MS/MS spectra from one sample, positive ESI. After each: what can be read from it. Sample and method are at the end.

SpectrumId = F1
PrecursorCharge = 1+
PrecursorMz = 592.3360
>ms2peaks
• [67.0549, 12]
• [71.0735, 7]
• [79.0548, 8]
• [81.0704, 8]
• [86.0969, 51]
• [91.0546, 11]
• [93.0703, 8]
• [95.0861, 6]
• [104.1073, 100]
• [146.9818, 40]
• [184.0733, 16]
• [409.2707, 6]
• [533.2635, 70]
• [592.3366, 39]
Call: Probably LPC 22:5, C30H52NO7P, as [M+Na]+. Confidence 0.86. RT 2.9 min.
Peak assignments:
- 592.3366 C30H52NNaO7P+ (precursor)
- 533.2635 C27H43NaO7P+ loss of C3H9N
- 146.9818 C2H5NaO4P+
- 104.1073 C5H14NO+
- 95.0861 C7H11+
- 93.0703 C7H9+
- 91.0546 C7H7+
- 86.0969 C5H12N+
- 81.0704 C6H9+
- 79.0548 C6H7+
- 67.0549 C5H7+

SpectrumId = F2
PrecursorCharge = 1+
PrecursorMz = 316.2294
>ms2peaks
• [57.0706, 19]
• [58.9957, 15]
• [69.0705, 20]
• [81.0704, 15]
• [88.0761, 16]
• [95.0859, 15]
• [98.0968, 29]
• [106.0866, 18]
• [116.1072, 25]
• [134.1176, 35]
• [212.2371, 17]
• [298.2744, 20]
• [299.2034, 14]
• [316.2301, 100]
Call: Tentatively 2-tridecyl-1,3-thiazolidine-4-carboxylic acid, CCCCCCCCCCCCCC1NC(C(=O)O)CS1 or a related isomer (C17H33NO2S, [M+H]+). Confidence 0.59. RT 3.0 min.
Peak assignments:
- 316.2301 C17H34NO2S+ (precursor)
- 299.2034 C17H31O2S+ loss of NH3
- 212.2371 C14H30N+
- 134.1176 C6H16NO2+
- 116.1072 C6H14NO+
- 106.0866 C4H12NO2+
- 98.0968 C6H12N+
- 95.0859 C7H11+
- 88.0761 C4H10NO+
- 81.0704 C6H9+
- 69.0705 C5H9+
- 58.9957 C2H3S+
- 57.0706 C4H9+
Ranked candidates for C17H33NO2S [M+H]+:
- 2-tridecyl-1,3-thiazolidine-4-carboxylic acid, CCCCCCCCCCCCCC1NC(C(=O)O)CS1, p=59%
- not listed, p=41%

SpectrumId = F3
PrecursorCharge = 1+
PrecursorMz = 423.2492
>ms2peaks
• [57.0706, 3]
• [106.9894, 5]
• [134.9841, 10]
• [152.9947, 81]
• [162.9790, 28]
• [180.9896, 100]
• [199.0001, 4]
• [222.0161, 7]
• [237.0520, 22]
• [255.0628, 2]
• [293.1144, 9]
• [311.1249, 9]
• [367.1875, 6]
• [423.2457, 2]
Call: [M+H]+ of C20H39O7P; best candidate, uncertain: dibutyl 2-dibutoxyphosphorylbutanedioate, CCCCOC(=O)CC(C(=O)OCCCC)P(=O)(OCCCC)OCCCC. Confidence 0.61. RT 3.2 min.
Peak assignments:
- 367.1875 C16H32O7P+ loss of C4H8
- 311.1249 C12H24O7P+
- 293.1144 C12H22O6P+
- 237.0520 C8H14O6P+
- 180.9896 C4H6O6P+
- 162.9790 C4H4O5P+
- 152.9947 C3H6O5P+
- 134.9841 C3H4O4P+
- 106.9894 C2H4O3P+
Ranked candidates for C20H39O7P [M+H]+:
- dibutyl 2-dibutoxyphosphorylbutanedioate, CCCCOC(=O)CC(C(=O)OCCCC)P(=O)(OCCCC)OCCCC, p=61%
- not listed, p=39%

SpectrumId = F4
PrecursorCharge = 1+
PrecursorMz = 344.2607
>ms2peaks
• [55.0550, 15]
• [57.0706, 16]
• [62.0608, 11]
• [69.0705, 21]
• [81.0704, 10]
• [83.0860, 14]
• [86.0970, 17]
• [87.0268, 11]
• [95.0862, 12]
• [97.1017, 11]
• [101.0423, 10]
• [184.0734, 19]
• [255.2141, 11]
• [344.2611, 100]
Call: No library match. No formula scored well. Fragments with one fitting formula: 97.1017 C7H13+, 95.0862 C7H11+, 86.0970 C5H12N+, 83.0860 C6H11+, 81.0704 C6H9+, 69.0705 C5H9+, 62.0608 C2H8NO+, 57.0706 C4H9+, 55.0550 C4H7+. RT 3.2 min.

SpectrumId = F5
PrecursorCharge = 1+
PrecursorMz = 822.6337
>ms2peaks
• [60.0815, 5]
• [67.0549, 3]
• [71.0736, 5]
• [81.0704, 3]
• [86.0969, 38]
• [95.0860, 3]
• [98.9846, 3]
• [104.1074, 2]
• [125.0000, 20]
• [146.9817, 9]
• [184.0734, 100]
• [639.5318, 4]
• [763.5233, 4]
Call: Probably PC O-40:5, C48H88NO7P, as [M+H]+. Confidence 0.89. RT 3.3 min.
Peak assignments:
- 639.5318 C35H76O7P+
- 184.0734 C5H15NO4P+
- 125.0000 C2H6O4P+
- 86.0969 C5H12N+
- 60.0815 C3H10N+

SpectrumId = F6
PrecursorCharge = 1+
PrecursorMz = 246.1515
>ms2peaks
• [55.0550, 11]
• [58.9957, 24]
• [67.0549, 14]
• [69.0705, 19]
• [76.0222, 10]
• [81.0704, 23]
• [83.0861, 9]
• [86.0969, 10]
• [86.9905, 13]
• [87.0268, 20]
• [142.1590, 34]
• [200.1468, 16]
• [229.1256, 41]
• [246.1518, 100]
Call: [M+H]+ of C12H23NO2S; best candidate, uncertain: 2-octyl-1,3-thiazolidine-4-carboxylic acid, CCCCCCCCC1NC(C(=O)O)CS1. Class: Carboxylic acids and derivatives. Confidence 0.70. RT 3.4 min.
Peak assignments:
- 246.1518 C12H24NO2S+ (precursor)
- 229.1256 C12H21O2S+ loss of NH3
- 200.1468 C11H22NS+ loss of CH2O2
- 142.1590 C9H20N+
- 87.0268 C4H7S+
- 86.9905 C3H3OS+
- 86.0969 C5H12N+
- 83.0861 C6H11+
- 81.0704 C6H9+
- 76.0222 C2H6NS+
- 69.0705 C5H9+
- 67.0549 C5H7+
- 58.9957 C2H3S+
- 55.0550 C4H7+
Ranked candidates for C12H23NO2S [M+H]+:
- 2-octyl-1,3-thiazolidine-4-carboxylic acid, CCCCCCCCC1NC(C(=O)O)CS1, p=70%
- not listed, p=30%

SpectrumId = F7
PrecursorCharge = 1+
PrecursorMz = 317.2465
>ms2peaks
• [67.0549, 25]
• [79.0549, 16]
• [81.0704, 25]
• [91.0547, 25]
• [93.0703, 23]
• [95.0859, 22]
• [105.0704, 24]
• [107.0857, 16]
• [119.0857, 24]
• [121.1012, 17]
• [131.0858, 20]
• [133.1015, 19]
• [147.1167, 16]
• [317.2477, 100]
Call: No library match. No formula scored well. Fragments with one fitting formula: 147.1167 C11H15+, 133.1015 C10H13+, 131.0858 C10H11+, 121.1012 C9H13+, 119.0857 C9H11+, 107.0857 C8H11+, 105.0704 C8H9+, 95.0859 C7H11+, 93.0703 C7H9+, 91.0547 C7H7+, 81.0704 C6H9+, 79.0549 C6H7+, 67.0549 C5H7+. Commonly read as 91.0547 (benzyl or tropylium), though other structures fit. RT 3.4 min.

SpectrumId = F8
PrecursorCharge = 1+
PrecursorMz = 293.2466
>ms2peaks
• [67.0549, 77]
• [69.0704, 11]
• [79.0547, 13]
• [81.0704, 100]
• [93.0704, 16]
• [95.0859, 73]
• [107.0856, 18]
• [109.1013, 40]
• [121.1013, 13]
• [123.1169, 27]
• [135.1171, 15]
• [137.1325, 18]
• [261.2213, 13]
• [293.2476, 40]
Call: Tentatively the lipid FA 18:3 methyl ester (C19H32O2, [M+H]+). Confidence 0.59. RT 3.4 min.
Peak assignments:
- 293.2476 C19H33O2+ (precursor)
- 261.2213 C18H29O+ loss of CH4O
- 137.1325 C10H17+
- 135.1171 C10H15+
- 123.1169 C9H15+
- 121.1013 C9H13+
- 109.1013 C8H13+
- 107.0856 C8H11+
- 95.0859 C7H11+
- 93.0704 C7H9+
- 81.0704 C6H9+
- 79.0547 C6H7+
- 69.0704 C5H9+
- 67.0549 C5H7+

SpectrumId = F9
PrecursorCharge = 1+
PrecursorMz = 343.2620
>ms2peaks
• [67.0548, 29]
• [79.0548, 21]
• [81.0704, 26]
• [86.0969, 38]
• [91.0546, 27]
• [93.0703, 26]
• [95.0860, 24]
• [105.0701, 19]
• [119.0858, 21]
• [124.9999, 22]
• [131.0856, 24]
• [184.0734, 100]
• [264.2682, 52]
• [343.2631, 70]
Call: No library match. No formula scored well. Fragments with one fitting formula: 131.0856 C10H11+, 119.0858 C9H11+, 105.0701 C8H9+, 95.0860 C7H11+, 93.0703 C7H9+, 91.0546 C7H7+, 86.0969 C5H12N+, 81.0704 C6H9+, 79.0548 C6H7+, 67.0548 C5H7+. Commonly read as 91.0546 (benzyl or tropylium), though other structures fit. RT 3.4 min.

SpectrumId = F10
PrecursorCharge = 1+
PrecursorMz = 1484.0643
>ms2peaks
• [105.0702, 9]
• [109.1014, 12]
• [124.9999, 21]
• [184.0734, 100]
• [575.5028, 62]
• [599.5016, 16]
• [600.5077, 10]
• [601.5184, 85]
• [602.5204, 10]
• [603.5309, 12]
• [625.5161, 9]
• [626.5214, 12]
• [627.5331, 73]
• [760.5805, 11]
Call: Ion formula C82H153N2O16P2+; adduct and structure open. This ion alone may not settle the call. Much of the strong signal is not assigned to this ion. RT 3.7 min.

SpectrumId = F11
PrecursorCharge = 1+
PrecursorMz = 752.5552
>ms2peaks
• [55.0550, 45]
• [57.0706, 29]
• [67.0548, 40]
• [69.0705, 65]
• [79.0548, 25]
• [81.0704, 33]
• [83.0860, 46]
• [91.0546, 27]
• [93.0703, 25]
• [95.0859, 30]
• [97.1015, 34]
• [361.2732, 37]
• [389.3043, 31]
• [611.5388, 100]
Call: Tentative composition C43H79NO7P+. Confidence 0.77. RT 3.9 min.
Peak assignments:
- 611.5388 C41H71O3+
- 389.3043 C25H41O3+
- 361.2732 C23H37O3+
- 97.1015 C7H13+
- 95.0859 C7H11+
- 93.0703 C7H9+
- 91.0546 C7H7+
- 83.0860 C6H11+
- 81.0704 C6H9+
- 79.0548 C6H7+
- 69.0705 C5H9+
- 67.0548 C5H7+
- 57.0706 C4H9+
- 55.0550 C4H7+

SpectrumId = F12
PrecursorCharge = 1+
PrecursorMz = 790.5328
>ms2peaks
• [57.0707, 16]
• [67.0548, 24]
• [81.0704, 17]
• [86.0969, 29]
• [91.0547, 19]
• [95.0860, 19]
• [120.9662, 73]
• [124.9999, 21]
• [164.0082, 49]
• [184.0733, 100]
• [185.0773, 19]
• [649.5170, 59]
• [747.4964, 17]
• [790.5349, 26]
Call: Tentative composition C43H78NNaO8P+. Confidence 0.58. RT 4.9 min.
Peak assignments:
- 790.5349 C43H78NNaO8P+ (precursor)
- 747.4964 C41H73NaO8P+ loss of C2H5N
- 649.5170 C41H70NaO4+
- 164.0082 C2H8NNaO4P+
- 95.0860 C7H11+
- 91.0547 C7H7+
- 86.0969 C5H12N+
- 81.0704 C6H9+
- 67.0548 C5H7+
- 57.0707 C4H9+

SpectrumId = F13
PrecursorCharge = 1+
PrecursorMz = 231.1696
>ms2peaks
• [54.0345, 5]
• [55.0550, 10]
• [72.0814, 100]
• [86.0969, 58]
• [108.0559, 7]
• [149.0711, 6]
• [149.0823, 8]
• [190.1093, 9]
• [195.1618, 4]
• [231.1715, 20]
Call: Tentatively ValylIsoleucine, CCC(C)C(NC(=O)C(N)C(C)C)C(=O)O or a related isomer (C11H22N2O3, [M+H]+). Class: Carboxylic acids and derivatives. Confidence 0.53. RT 4.9 min.
Peak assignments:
- 231.1715 C11H23N2O3+ (precursor)
- 86.0969 C5H12N+
- 72.0814 C4H10N+
- 55.0550 C4H7+
- 54.0345 C3H4N+

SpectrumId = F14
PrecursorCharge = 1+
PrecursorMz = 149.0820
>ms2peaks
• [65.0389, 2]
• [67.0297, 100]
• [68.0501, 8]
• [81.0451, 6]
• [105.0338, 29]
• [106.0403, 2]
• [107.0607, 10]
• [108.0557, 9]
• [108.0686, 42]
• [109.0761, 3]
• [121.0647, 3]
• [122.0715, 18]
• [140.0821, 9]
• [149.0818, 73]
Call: C7H9N4+; most likely C7H8N4 as [M+H]+. No structure assigned. Confidence 0.80. RT 5.5 min.
Peak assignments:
- 149.0818 C7H9N4+ (precursor)
- 122.0715 C6H8N3+ loss of HCN
- 108.0686 C6H8N2+•
- 108.0557 C5H6N3+ loss of C2H3N
- 107.0607 C6H7N2+ loss of CH2N2
- 81.0451 C4H5N2+ loss of C3H4N2
- 68.0501 C4H6N+ loss of C3H3N3
- 67.0297 C3H3N2+ loss of C4H6N2
Ranked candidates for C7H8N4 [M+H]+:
- (4,6-Dimethylpyrimidin-2-yl)cyanamide, Cc1cc(C)nc(NC#N)n1, p=17%
- (2,6-dimethylpyrimidin-4-yl)cyanamide, Cc1cc(NC#N)nc(C)n1, p=10%
- 5,7-dimethyl-[1,2,4]triazolo[1,5-a]pyrimidine, Cc1cc(C)n2ncnc2n1, p=6%
- not listed, p=67%

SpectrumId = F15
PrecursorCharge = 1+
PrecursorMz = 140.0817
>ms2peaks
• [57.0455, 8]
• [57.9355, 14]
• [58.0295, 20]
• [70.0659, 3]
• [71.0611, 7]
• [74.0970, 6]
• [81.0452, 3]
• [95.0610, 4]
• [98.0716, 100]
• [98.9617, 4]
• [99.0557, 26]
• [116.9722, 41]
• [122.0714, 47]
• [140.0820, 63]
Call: C6H10N3O+; most likely C6H9N3O as [M+H]+. No structure assigned. Confidence 0.84. RT 5.5 min.
Peak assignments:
- 140.0820 C6H10N3O+ (precursor)
- 122.0714 C6H8N3+ loss of H2O
- 99.0557 C4H7N2O+ loss of C2H3N
- 98.0716 C4H8N3+ loss of C2H2O
- 95.0610 C5H7N2+ loss of CH3NO
- 71.0611 C3H7N2+ loss of C3H3NO
- 58.0295 C2H4NO+ loss of C4H6N2
- 57.0455 C2H5N2+ loss of C4H5NO

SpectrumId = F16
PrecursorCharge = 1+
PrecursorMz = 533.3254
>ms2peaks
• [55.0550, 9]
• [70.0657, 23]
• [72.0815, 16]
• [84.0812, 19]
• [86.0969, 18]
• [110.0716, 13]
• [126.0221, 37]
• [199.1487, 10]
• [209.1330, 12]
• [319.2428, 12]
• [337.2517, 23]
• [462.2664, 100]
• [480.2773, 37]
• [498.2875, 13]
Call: Tentatively taurohyocholic acid, CC(CCC(=O)NCCS(=O)(=O)O)C1CCC2C3C(O)C(O)C4CC(O)CCC4(C)C3CCC12C or a related isomer (C26H45NO7S, [M+NH4]+). Class: Steroids and steroid derivatives. Confidence 0.57. RT 5.7 min.
Peak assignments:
- 498.2875 C26H44NO6S+ loss of H2O + NH3
- 480.2773 C26H42NO5S+ loss of 2 H2O + NH3
- 199.1487 C15H19+
- 126.0221 C2H8NO3S+
- 86.0969 C5H12N+
- 84.0812 C5H10N+
- 72.0815 C4H10N+
- 70.0657 C4H8N+
- 55.0550 C4H7+
Ranked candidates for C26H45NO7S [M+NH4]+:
- CC(CCC(=O)NCCS(=O)(=O)O)C1CCC2C3(O)CCC4CC(O)CCC4(C)C3CC(O)C12C, p=13%
- CC1CC(O)CC2CC(O)C3C(CC(O)C4(C)C(C(C)CCC(=O)NCCS(=O)(=O)O)CCC34)C12, p=5%
- taurohyocholic acid, CC(CCC(=O)NCCS(=O)(=O)O)C1CCC2C3C(O)C(O)C4CC(O)CCC4(C)C3CCC12C, p=4%
- CC(CCC(=O)NCCS(=O)(=O)O)C1CCC2(O)C3C(O)CC4CC(O)CCC4(C)C3CCC12C, p=3%
- not listed, p=75%

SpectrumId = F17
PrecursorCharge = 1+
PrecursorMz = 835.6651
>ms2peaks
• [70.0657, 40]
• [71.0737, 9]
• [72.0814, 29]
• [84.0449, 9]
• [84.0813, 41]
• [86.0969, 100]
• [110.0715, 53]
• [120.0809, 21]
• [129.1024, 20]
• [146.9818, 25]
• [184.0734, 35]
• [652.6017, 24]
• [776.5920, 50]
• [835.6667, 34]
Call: C47H93N2NaO6P+; most likely C47H93N2O6P as [M+Na]+. No structure assigned. Class: Sphingolipids. A better scan would help confirm this. Confidence 0.84. RT 5.7 min.
Peak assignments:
- 835.6667 C47H93N2NaO6P+ (precursor)
- 776.5920 C44H84NNaO6P+ loss of C3H9N
- 146.9818 C2H5NaO4P+
- 129.1024 C6H13N2O+
- 120.0809 C8H10N+
- 86.0969 C5H12N+
- 84.0813 C5H10N+
- 84.0449 C4H6NO+
- 72.0814 C4H10N+
- 70.0657 C4H8N+

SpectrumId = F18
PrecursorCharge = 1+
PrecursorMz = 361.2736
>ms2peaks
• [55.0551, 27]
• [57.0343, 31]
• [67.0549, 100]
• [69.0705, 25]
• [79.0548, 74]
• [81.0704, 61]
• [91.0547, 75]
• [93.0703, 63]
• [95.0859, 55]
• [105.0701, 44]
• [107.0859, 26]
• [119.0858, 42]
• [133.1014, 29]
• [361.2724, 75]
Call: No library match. No formula scored well. Fragments with one fitting formula: 133.1014 C10H13+, 119.0858 C9H11+, 107.0859 C8H11+, 105.0701 C8H9+, 95.0859 C7H11+, 93.0703 C7H9+, 91.0547 C7H7+, 81.0704 C6H9+, 79.0548 C6H7+, 69.0705 C5H9+, 67.0549 C5H7+, 57.0343 C3H5O+, 55.0551 C4H7+. Commonly read as 91.0547 (benzyl or tropylium), though other structures fit. RT 5.7 min.

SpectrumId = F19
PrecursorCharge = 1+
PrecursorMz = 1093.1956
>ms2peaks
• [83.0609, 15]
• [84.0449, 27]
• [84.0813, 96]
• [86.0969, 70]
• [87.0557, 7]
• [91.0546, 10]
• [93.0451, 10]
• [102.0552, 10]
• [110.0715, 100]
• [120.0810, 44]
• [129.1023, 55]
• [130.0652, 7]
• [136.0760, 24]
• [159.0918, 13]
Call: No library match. No formula scored well. Fragments with one fitting formula: 159.0918 C10H11N2+, 130.0652 C9H8N+, 120.0810 C8H10N+, 110.0715 C5H8N3+, 102.0552 C4H8NO2+, 93.0451 C5H5N2+, 91.0546 C7H7+, 87.0557 C3H7N2O+, 86.0969 C5H12N+, 84.0813 C5H10N+, 84.0449 C4H6NO+, 83.0609 C4H7N2+. Commonly read as 120.0810 (phenylalanine immonium), 110.0715 (histidine immonium), 84.0813 (lysine or pipecolate immonium), though other structures fit. RT 5.8 min.

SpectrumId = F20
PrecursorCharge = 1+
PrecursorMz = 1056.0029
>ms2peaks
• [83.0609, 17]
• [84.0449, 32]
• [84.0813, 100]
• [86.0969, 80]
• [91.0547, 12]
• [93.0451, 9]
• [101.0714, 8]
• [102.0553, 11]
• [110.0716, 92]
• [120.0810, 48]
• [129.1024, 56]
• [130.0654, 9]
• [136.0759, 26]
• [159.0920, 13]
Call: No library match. No formula scored well. Fragments with one fitting formula: 159.0920 C10H11N2+, 130.0654 C9H8N+, 120.0810 C8H10N+, 102.0553 C4H8NO2+, 101.0714 C4H9N2O+, 93.0451 C5H5N2+, 91.0547 C7H7+, 86.0969 C5H12N+, 84.0813 C5H10N+, 84.0449 C4H6NO+, 83.0609 C4H7N2+. Commonly read as 120.0810 (phenylalanine immonium), 84.0813 (lysine or pipecolate immonium), 84.0449 (glutamate or glutamine fragment), though other structures fit. RT 5.8 min.

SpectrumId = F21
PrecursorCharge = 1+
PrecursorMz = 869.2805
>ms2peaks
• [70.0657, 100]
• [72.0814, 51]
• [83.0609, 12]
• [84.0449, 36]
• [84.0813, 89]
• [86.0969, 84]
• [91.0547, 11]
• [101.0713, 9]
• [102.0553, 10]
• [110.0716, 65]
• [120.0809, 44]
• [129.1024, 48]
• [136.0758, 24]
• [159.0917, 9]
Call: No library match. No formula scored well. Fragments with one fitting formula: 159.0917 C10H11N2+, 120.0809 C8H10N+, 102.0553 C4H8NO2+, 101.0713 C4H9N2O+, 91.0547 C7H7+, 86.0969 C5H12N+, 84.0813 C5H10N+, 84.0449 C4H6NO+, 83.0609 C4H7N2+, 72.0814 C4H10N+, 70.0657 C4H8N+. Commonly read as 120.0809 (phenylalanine immonium), 84.0813 (lysine or pipecolate immonium), 84.0449 (glutamate or glutamine fragment), though other structures fit. RT 5.8 min.

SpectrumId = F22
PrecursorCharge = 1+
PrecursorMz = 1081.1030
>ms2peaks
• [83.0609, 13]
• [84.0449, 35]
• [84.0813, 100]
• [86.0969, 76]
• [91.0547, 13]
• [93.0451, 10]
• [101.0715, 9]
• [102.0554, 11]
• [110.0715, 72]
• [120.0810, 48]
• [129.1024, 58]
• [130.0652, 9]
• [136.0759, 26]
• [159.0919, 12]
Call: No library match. No formula scored well. Fragments with one fitting formula: 159.0919 C10H11N2+, 130.0652 C9H8N+, 120.0810 C8H10N+, 110.0715 C5H8N3+, 102.0554 C4H8NO2+, 101.0715 C4H9N2O+, 93.0451 C5H5N2+, 91.0547 C7H7+, 86.0969 C5H12N+, 84.0813 C5H10N+, 84.0449 C4H6NO+, 83.0609 C4H7N2+. Commonly read as 120.0810 (phenylalanine immonium), 110.0715 (histidine immonium), 84.0813 (lysine or pipecolate immonium), though other structures fit. RT 5.8 min.

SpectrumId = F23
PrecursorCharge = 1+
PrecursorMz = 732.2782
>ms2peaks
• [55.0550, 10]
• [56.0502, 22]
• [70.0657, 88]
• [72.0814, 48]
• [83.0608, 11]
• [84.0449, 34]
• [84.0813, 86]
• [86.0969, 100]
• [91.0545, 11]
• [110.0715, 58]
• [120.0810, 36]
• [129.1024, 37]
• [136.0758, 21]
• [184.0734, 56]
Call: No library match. No formula scored well. Fragments with one fitting formula: 120.0810 C8H10N+, 110.0715 C5H8N3+, 91.0545 C7H7+, 86.0969 C5H12N+, 84.0813 C5H10N+, 84.0449 C4H6NO+, 83.0608 C4H7N2+, 72.0814 C4H10N+, 70.0657 C4H8N+, 56.0502 C3H6N+, 55.0550 C4H7+. Commonly read as 120.0810 (phenylalanine immonium), 110.0715 (histidine immonium), 84.0813 (lysine or pipecolate immonium), though other structures fit. RT 5.9 min.

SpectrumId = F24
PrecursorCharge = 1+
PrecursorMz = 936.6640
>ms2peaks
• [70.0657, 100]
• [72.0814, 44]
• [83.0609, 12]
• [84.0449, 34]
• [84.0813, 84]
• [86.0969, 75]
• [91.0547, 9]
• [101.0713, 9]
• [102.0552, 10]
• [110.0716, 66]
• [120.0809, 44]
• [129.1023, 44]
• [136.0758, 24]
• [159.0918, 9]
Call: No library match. No formula scored well. Fragments with one fitting formula: 159.0918 C10H11N2+, 120.0809 C8H10N+, 110.0716 C5H8N3+, 102.0552 C4H8NO2+, 101.0713 C4H9N2O+, 91.0547 C7H7+, 86.0969 C5H12N+, 84.0813 C5H10N+, 84.0449 C4H6NO+, 83.0609 C4H7N2+, 72.0814 C4H10N+, 70.0657 C4H8N+. Commonly read as 120.0809 (phenylalanine immonium), 110.0716 (histidine immonium), 86.0969 (leucine or isoleucine immonium), though other structures fit. RT 5.9 min.

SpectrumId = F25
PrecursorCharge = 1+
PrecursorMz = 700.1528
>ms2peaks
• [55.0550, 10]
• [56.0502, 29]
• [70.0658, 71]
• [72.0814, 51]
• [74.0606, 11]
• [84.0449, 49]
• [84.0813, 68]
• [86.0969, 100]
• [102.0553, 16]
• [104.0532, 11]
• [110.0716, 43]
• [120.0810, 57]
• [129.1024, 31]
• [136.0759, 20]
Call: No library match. No formula scored well. Fragments with one fitting formula: 120.0810 C8H10N+, 102.0553 C4H8NO2+, 86.0969 C5H12N+, 84.0813 C5H10N+, 84.0449 C4H6NO+, 74.0606 C3H8NO+, 72.0814 C4H10N+, 70.0658 C4H8N+, 56.0502 C3H6N+, 55.0550 C4H7+. Commonly read as 120.0810 (phenylalanine immonium), 86.0969 (leucine or isoleucine immonium), 84.0813 (lysine or pipecolate immonium), though other structures fit. RT 5.9 min.

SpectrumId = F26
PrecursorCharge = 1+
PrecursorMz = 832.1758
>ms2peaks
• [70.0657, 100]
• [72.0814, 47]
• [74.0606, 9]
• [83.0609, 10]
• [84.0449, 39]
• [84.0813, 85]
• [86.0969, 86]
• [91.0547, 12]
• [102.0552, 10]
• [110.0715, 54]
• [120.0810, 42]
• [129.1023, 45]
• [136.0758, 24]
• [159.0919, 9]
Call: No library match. No formula scored well. Fragments with one fitting formula: 159.0919 C10H11N2+, 120.0810 C8H10N+, 110.0715 C5H8N3+, 102.0552 C4H8NO2+, 91.0547 C7H7+, 86.0969 C5H12N+, 84.0813 C5H10N+, 84.0449 C4H6NO+, 83.0609 C4H7N2+, 74.0606 C3H8NO+, 72.0814 C4H10N+, 70.0657 C4H8N+. Commonly read as 120.0810 (phenylalanine immonium), 110.0715 (histidine immonium), 86.0969 (leucine or isoleucine immonium), though other structures fit. RT 6.0 min.

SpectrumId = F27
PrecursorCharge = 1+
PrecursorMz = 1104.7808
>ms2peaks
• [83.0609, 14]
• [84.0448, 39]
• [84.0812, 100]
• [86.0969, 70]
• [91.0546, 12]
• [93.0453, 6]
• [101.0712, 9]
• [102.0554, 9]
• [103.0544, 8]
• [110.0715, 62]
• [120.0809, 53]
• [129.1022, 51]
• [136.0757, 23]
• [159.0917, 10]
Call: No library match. No formula scored well. Fragments with one fitting formula: 159.0917 C10H11N2+, 120.0809 C8H10N+, 110.0715 C5H8N3+, 103.0544 C8H7+, 102.0554 C4H8NO2+, 101.0712 C4H9N2O+, 93.0453 C5H5N2+, 91.0546 C7H7+, 86.0969 C5H12N+, 84.0812 C5H10N+, 84.0448 C4H6NO+, 83.0609 C4H7N2+. Commonly read as 120.0809 (phenylalanine immonium), 110.0715 (histidine immonium), 84.0812 (lysine or pipecolate immonium), though other structures fit. RT 6.0 min.

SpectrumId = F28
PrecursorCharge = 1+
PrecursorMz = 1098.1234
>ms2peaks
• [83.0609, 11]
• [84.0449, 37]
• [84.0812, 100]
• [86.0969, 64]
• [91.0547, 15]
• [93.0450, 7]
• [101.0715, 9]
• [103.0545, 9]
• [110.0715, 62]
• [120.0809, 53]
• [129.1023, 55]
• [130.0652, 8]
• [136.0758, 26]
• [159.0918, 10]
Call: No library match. No formula scored well. Fragments with one fitting formula: 159.0918 C10H11N2+, 130.0652 C9H8N+, 120.0809 C8H10N+, 110.0715 C5H8N3+, 103.0545 C8H7+, 101.0715 C4H9N2O+, 93.0450 C5H5N2+, 91.0547 C7H7+, 86.0969 C5H12N+, 84.0812 C5H10N+, 84.0449 C4H6NO+, 83.0609 C4H7N2+. Commonly read as 120.0809 (phenylalanine immonium), 110.0715 (histidine immonium), 91.0547 (benzyl or tropylium), though other structures fit. RT 6.0 min.

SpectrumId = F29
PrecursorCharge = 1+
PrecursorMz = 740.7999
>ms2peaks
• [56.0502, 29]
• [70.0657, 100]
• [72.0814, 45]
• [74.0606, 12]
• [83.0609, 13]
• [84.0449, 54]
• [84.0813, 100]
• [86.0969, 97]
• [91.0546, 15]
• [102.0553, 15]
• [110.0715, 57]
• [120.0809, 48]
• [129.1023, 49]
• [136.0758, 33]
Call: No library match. Candidate ion formulas, none certain: C52H102N+, score 0.63. Fragments with one fitting formula: 120.0809 C8H10N+, 91.0546 C7H7+, 86.0969 C5H12N+, 84.0813 C5H10N+, 72.0814 C4H10N+, 70.0657 C4H8N+, 56.0502 C3H6N+. Commonly read as 120.0809 (phenylalanine immonium), 86.0969 (leucine or isoleucine immonium), 84.0813 (lysine or pipecolate immonium), though other structures fit. RT 6.0 min.

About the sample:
Species: Golden Syrian hamster
Mass spectrometer: Q Exactive Plus
Treatment: antibiotics
Method: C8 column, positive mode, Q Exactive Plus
Health: uninfected
Material: gut
Title: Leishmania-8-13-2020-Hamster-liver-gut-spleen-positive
